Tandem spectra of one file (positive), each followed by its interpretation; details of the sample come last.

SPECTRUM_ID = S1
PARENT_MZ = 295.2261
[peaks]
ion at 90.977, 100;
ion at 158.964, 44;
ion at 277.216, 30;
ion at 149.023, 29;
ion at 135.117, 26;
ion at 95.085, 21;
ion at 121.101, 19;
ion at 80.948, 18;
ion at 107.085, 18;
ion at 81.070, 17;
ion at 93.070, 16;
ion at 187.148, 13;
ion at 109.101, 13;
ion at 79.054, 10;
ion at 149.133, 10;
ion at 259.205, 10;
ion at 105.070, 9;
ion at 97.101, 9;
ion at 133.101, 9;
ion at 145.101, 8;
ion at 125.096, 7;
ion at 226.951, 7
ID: Likely formula C18H30O3 ([M+H]+, ion C18H31O3+). Observed at 251 s.

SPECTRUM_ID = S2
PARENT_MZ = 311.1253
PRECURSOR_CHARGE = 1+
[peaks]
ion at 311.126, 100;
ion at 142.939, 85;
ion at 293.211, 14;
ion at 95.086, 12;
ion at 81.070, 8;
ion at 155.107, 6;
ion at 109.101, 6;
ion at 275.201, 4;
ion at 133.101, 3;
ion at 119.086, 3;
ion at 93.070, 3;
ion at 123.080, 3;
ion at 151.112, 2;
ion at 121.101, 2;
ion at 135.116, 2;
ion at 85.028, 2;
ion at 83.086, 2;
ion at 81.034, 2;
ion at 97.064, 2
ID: Small ions: 155.107 C9H15O2+, 109.101 C8H13+, 95.086 C7H11+, 81.070 C6H9+. Formula: undetermined. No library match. Observed at 277 s.

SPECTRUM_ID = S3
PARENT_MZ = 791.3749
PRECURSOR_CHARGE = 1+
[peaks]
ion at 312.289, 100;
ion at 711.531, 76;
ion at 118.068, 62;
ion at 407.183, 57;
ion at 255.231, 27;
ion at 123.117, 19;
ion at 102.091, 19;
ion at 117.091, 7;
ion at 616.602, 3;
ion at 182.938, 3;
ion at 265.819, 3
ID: Tentative composition C46H56NaO10+. Another ion of the same compound would help confirm this. Some main peaks are unassigned, so the spectrum may be mixed. Observed at 308 s.

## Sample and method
Sample origin: Homo sapiens
Acquired on: Q Exactive
Sample metadata: material: tooth powder; method: C18 reverse phase, ESI positive, Q Exactive; extract: methanol-water (1:1); clinical group: no disease reported
Data set: phase2 1000 teeth
